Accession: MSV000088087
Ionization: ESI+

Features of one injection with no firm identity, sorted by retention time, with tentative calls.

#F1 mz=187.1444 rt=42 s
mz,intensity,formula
55.9348,22,
70.0654,17,C4H8N+
72.0447,7,C3H6NO+
72.0810,36,C4H10N+
84.0445,7,C4H6NO+
86.0965,52,C5H12N+
90.9476,12,
105.9349,17,
109.0649,8,C7H9O+ (loss of C2H10N2O)
113.1074,8,C6H13N2+ (loss of C3H6O2)
114.0915,100,C6H12NO+ (loss of C3H7NO)
115.0948,9,
119.9754,11,
123.9455,13,
128.1072,43,C7H14NO+ (loss of C2H5NO)
128.9510,16,
131.1181,61,C6H15N2O+ (loss of C3H4O)
132.1021,42,C6H14NO2+ (loss of C3H5N)
135.9457,11,
142.0323,11,
142.0501,10,
142.0864,18,C7H12NO2+ (loss of C2H7N)
143.1181,35,C7H15N2O+ (loss of C2H4O)
145.1337,25,C7H17N2O+ (loss of C2H2O)
146.9615,8,
163.9402,29,
181.9510,8,
187.1445,20,precursor
-> C9H19N2O2+; most likely C9H18N2O2 as [M+H]+. No structure assigned. Class: Carboxylic acids and derivatives. This scan alone may not settle the call.
Ranked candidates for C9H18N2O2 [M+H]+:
N-(4-acetamidobutyl)propanamide, CCC(=O)NCCCCNC(C)=O (in silico), p=19%
not listed, p=81%

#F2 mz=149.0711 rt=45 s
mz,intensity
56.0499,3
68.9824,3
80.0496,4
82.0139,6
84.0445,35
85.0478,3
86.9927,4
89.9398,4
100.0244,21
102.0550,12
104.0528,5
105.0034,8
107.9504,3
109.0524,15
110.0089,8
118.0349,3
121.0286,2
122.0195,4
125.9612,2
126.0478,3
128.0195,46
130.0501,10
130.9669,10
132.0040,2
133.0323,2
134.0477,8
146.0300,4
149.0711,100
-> Low-mass fragments fit 80.0496 C5H6N+, 56.0499 C3H6N+.

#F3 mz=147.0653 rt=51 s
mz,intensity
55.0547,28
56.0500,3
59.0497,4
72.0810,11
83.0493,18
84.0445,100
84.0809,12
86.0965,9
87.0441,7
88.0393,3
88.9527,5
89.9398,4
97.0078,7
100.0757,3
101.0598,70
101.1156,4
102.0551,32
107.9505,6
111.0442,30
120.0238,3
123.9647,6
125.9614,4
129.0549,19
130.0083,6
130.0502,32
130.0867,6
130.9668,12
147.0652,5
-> Neutral losses: H2O to 129.0549, 2 H2O to 111.0442, CH2O2 to 101.0598, CH2O2 + H2O to 83.0493. Low-mass fragments fit 129.0549 C6H9O3+, 102.0551 C4H8NO2+, 101.0598 C5H9O2+, 87.0441 C4H7O2+, 84.0809 C5H10N+, 84.0445 C4H6NO+, 83.0493 C5H7O+, 55.0547 C4H7+. Possible markers: 84.0445 (glutamate or glutamine fragment).

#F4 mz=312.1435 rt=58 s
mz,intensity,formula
54.9682,5,
56.0499,7,C3H6N+
67.9774,6,
70.0654,25,C4H8N+
72.0811,8,C4H10N+
84.0810,9,C5H10N+
100.0761,7,C5H10NO+
101.0599,21,C5H9O2+
104.0530,8,
116.0708,8,C5H10NO2+
118.0864,100,C5H12NO2+
129.0931,6,
136.0711,6,
136.0761,19,C8H10NO+
169.1339,6,
195.0657,43,C10H11O4+
197.1291,9,
213.1236,19,
312.1440,29,precursor
-> Ion formula probably C15H22NO6+.

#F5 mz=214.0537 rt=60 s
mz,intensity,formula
70.0655,9,C4H8N+
72.0809,6,
79.0544,4,
86.0966,6,
88.0758,14,
100.1121,6,
108.0446,10,C6H6NO+
110.0602,20,C6H8NO+
121.0652,7,C8H9O+ (loss of CH3NO2S)
125.0236,25,C6H5O3+ (loss of C3H7NS)
126.0916,4,
128.0709,4,C6H10NO2+ (loss of C3H2OS)
139.0092,4,
142.0501,4,C6H8NO3+ (loss of C3H4S)
150.0917,4,C9H12NO+ (loss of O2S)
151.0759,4,C9H11O2+ (loss of HNOS)
154.0322,100,C7H8NOS+ (loss of C2H4O2)
154.1228,4,
155.0356,11,
155.0703,4,C8H11O3+ (loss of CHNS)
168.0657,13,C8H10NO3+ (loss of CH2S)
168.1022,7,
170.0811,4,
192.9776,4,
196.0434,15,C9H10NO2S+ (loss of H2O)
196.0977,9,
197.0814,6,
214.0536,43,precursor
-> Ion formula probably C9H12NO3S+. The call may need more than this one scan.
Ranked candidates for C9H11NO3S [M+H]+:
N-(4-hydroxy-3-methylsulfinylphenyl)acetamide, CC(=O)Nc1ccc(O)c(S(C)=O)c1, p=46%
not listed, p=54%

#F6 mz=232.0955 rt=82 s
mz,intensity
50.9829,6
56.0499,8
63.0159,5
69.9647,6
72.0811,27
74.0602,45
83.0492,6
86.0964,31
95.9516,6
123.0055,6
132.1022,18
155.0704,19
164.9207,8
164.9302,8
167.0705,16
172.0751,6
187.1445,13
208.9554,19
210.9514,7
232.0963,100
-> Neutral losses: C2H4O2 to 172.0751. Low-mass fragments fit 167.0705 C9H11O3+, 155.0704 C8H11O3+, 86.0964 C5H12N+, 83.0492 C5H7O+, 74.0602 C3H8NO+, 72.0811 C4H10N+, 56.0499 C3H6N+. Possible markers: 86.0964 (leucine or isoleucine immonium).

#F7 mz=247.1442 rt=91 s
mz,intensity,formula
60.0812,64,C3H10N+
65.0897,6,
72.0811,5,C4H10N+
81.0336,11,C5H5O+
84.9598,16,
98.0914,5,
122.9220,6,
124.0873,11,
137.9454,8,
143.9481,6,
146.0602,32,C9H8NO+
167.0706,8,
188.0708,100,C11H10NO2+ (loss of C3H9N)
189.0745,9,
206.9171,7,
213.0757,9,
224.9270,35,
-> [M]+ of C14H19N2O2; best candidate, uncertain: Hypaphorine, C[N+](C)(C)C(Cc1c[nH]c2ccccc12)C(=O)O. This scan alone may not settle the call.
Ranked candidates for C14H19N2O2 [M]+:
Hypaphorine, C[N+](C)(C)C(Cc1c[nH]c2ccccc12)C(=O)O, p=60%
not listed, p=40%

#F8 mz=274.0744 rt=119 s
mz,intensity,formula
63.0708,5,
69.0338,12,C4H5O+
70.0655,6,C4H8N+
72.0810,10,C4H10N+
84.0809,6,C5H10N+
87.9888,4,
91.8883,8,
105.9783,5,
110.0489,5,
119.0163,100,C4H7O2S+
142.0323,17,C6H8NOS+
153.8757,5,
159.0921,8,
188.0709,25,C11H10NO2+ (loss of H6O3S)
191.0376,16,C7H11O4S+ (loss of C4H5NO)
202.0868,10,
210.0585,6,C10H12NO2S+ (loss of CH2O2 + H2O)
215.0813,11,
228.0693,11,C10H14NO3S+ (loss of CH2O2)
232.9277,7,
255.1161,7,
-> Ion formula probably C11H16NO5S+.

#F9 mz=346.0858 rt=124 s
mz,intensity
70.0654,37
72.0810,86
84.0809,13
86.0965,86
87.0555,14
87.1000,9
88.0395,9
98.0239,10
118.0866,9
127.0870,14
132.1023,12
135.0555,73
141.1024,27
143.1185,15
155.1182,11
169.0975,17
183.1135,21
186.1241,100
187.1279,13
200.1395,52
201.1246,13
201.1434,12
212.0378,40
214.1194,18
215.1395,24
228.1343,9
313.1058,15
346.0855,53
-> C16H16N3O4S+; most likely C16H15N3O4S as [M+H]+. No structure assigned.

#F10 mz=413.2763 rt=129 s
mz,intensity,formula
70.0654,55,C4H8N+
71.0688,2,
72.0811,5,C4H10N+
84.0809,7,C5H10N+
86.0965,29,C5H12N+
116.0706,4,
129.1025,6,C6H13N2O+
136.0761,5,C8H10NO+
187.1081,100,C8H15N2O3+
188.1113,8,
199.1810,10,C11H23N2O+
394.3528,2,
398.9389,2,
-> [M+H]+ of C20H36N4O5; a weak lead is CCC(C)C(NC(=O)C(N)CC(C)C)C(=O)N1CCCC1C(=O)NC(C)C(=O)O or something close to it. Class: Polypeptides.
Ranked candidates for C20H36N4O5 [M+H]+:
CCC(C)C(NC(=O)C(N)CC(C)C)C(=O)N1CCCC1C(=O)NC(C)C(=O)O, p=18%
CCC(C)C(N)C(=O)NC(C(=O)N1CCCC1C(=O)NC(C)C(=O)O)C(C)CC (in silico), p=6%
not listed, p=76%

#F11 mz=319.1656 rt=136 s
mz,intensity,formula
56.0500,9,C3H6N+
70.0654,40,C4H8N+
72.0810,26,C4H10N+
84.0810,12,C5H10N+
86.0965,35,C5H12N+
91.8891,8,
113.0711,8,C5H9N2O+
114.0663,5,
116.0707,10,C5H10NO2+
120.0809,11,C8H10N+
127.0869,50,C6H11N2O+
128.0709,14,C6H10NO2+
129.1025,8,C6H13N2O+
134.0273,5,
143.1181,21,C7H15N2O+
150.0586,11,
155.0816,20,C7H11N2O2+
159.1130,15,C7H15N2O2+
173.1289,7,C8H17N2O2+
188.0711,6,C11H10NO2+
219.1126,12,C12H15N2O2+
221.0270,9,
259.1079,12,C14H15N2O3+ (loss of C3H8O)
263.1394,9,C14H19N2O3+ (loss of C3H4O)
285.0427,5,
301.1180,16,
302.1214,8,
319.1650,100,precursor
-> Ion formula probably C17H23N2O4+. This scan alone may not settle the call.

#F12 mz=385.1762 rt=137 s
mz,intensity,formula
55.0548,4,C4H7+
70.0655,21,C4H8N+
72.0810,18,C4H10N+
83.0495,4,C5H7O+
84.0446,5,C4H6NO+
84.0810,14,C5H10N+
86.0965,30,C5H12N+
102.0916,6,C5H12NO+
110.0717,6,
110.0968,4,C7H12N+
120.0810,5,C8H10N+
121.0655,5,C8H9O+
127.1232,5,C7H15N2+
129.1026,12,C6H13N2O+
134.0686,4,
136.0765,5,C8H10NO+
143.0595,4,
155.1182,12,C8H15N2O+
167.0706,8,C9H11O3+
185.1656,4,
195.0743,5,
215.1390,4,C10H19N2O3+
268.2029,5,
302.0322,4,
324.1470,12,C19H20N2O3+•
325.1530,5,
342.1430,9,
385.1758,100,precursor
-> C21H25N2O5+; most likely C21H24N2O5 as [M+H]+. No structure assigned. This scan alone may not settle the call.
Ranked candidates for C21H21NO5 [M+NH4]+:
(4-oxo-3-phenoxychromen-7-yl) 2-amino-3-methylpentanoate, CCC(C)C(N)C(=O)Oc1ccc2c(=O)c(Oc3ccccc3)coc2c1, p=11%
not listed, p=89%

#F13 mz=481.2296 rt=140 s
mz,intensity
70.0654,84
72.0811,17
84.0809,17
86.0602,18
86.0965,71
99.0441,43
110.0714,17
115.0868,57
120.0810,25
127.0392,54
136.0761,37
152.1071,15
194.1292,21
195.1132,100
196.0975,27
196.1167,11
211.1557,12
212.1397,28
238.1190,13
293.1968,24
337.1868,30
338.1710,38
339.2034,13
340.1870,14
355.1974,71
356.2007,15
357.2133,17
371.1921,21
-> Ranked ion formulas (unconfirmed): C22H33N4O8+ (100% of fragment height). Low-mass fragments fit 152.1071 C9H14NO+, 136.0761 C8H10NO+, 127.0392 C6H7O3+, 120.0810 C8H10N+, 115.0868 C5H11N2O+, 110.0714 C5H8N3+, 99.0441 C5H7O2+, 86.0965 C5H12N+, 86.0602 C4H8NO+, 84.0809 C5H10N+, 72.0811 C4H10N+, 70.0654 C4H8N+. Possible markers: 136.0761 (tyrosine immonium), 120.0810 (phenylalanine immonium), 110.0714 (histidine immonium).

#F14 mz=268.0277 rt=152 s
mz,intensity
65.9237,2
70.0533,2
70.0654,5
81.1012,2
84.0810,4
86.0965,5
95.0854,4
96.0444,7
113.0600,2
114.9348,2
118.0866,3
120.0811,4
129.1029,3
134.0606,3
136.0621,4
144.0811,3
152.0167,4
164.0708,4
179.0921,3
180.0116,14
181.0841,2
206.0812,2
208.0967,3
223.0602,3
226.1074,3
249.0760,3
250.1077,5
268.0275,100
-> Low-mass fragments fit 144.0811 C10H10N+, 96.0444 C5H6NO+.

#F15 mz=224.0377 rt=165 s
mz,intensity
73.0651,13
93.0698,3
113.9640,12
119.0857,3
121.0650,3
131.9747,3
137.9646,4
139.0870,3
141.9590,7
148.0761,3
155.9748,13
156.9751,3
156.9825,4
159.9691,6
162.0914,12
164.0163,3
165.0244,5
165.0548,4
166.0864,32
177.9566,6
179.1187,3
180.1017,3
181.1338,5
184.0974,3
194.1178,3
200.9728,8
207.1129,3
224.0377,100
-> Neutral losses: C5H8 to 155.9748. Low-mass fragments fit 121.0650 C8H9O+, 93.0698 C7H9+.

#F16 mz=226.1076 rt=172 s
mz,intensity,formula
81.0337,12,C5H5O+
86.0965,18,C5H12N+
90.9767,67,
99.0264,18,
109.0652,8,C7H9O+
109.1013,23,C8H13+
121.1013,13,C9H13+
123.0808,30,C8H11O+
123.1171,8,C9H15+
125.0962,9,C8H13O+
134.0967,13,C9H12N+ (loss of C2H4O4)
138.0916,8,C8H12NO+ (loss of C3H4O3)
145.0320,11,
150.0915,100,C9H12NO+ (loss of C2H4O3)
151.0949,14,
151.1120,9,C10H15O+ (loss of CHNO3)
152.1071,9,C9H14NO+ (loss of C2H2O3)
158.9646,8,
163.1117,10,
163.9405,11,
167.0341,7,C8H7O4+ (loss of C3H9N)
169.0859,8,C9H13O3+ (loss of C2H3NO)
180.1023,13,C10H14NO2+ (loss of CH2O2)
181.1340,10,
190.0867,10,C11H12NO2+ (loss of 2 H2O)
191.1068,7,
208.0968,11,C11H14NO3+ (loss of H2O)
226.1075,18,precursor
-> C11H16NO4+; most likely C11H15NO4 as [M+H]+. No structure assigned.

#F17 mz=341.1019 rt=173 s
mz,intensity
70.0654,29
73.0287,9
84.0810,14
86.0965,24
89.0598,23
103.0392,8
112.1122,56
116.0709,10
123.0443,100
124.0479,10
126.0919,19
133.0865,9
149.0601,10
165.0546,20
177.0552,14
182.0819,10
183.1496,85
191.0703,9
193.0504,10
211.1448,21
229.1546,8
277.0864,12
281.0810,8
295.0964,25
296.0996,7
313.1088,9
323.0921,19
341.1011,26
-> Neutral losses: H2O to 323.0921, CH2O2 to 295.0964, CH2O2 + H2O to 277.0864. Low-mass fragments fit 133.0865 C6H13O3+, 126.0919 C7H12NO+, 123.0443 C7H7O2+, 116.0709 C5H10NO2+, 112.1122 C7H14N+, 103.0392 C4H7O3+, 89.0598 C4H9O2+, 86.0965 C5H12N+, 84.0810 C5H10N+, 73.0287 C3H5O2+, 70.0654 C4H8N+. Possible markers: 89.0598 (polyethylene glycol unit), 86.0965 (leucine or isoleucine immonium), 70.0654 (proline immonium).

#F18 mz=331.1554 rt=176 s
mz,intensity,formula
72.0810,3,
74.0966,2,
81.0700,3,
86.0966,4,
95.0494,2,
116.0707,2,
120.0811,2,
123.0443,100,C7H7O2+
124.0477,10,
126.0915,3,
136.0761,2,
137.0604,4,
144.1029,2,
149.0599,42,C9H9O2+
150.0633,4,
152.0709,2,
161.0601,3,
163.0754,5,C10H11O2+
164.0789,3,
165.0551,3,
169.0860,3,
172.1334,8,
173.0962,3,
185.0967,3,
186.0390,2,
203.1070,12,C13H15O2+
255.0660,2,
313.1062,4,
-> C19H23O5+; most likely C19H22O5 as [M+H]+. No structure assigned.

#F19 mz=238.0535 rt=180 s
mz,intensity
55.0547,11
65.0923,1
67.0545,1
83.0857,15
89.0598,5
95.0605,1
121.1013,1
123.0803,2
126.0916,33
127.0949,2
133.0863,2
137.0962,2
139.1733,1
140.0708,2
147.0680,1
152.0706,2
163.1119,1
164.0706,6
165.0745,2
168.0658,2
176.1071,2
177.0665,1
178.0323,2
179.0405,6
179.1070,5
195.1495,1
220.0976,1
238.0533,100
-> Ranked ion formulas (unconfirmed): C11H12NO3S+ (71% of fragment height). If right, neutral C11H11NO3S, [M+H]+. Assuming C11H12NO3S+: assigned ions: 178.0323 C9H8NOS+, 168.0658 C8H10NO3+, 164.0706 C9H10NO2+, 152.0706 C8H10NO2+, 140.0708 C7H10NO2+, 123.0803 C8H11O+, 55.0547 C4H7+.
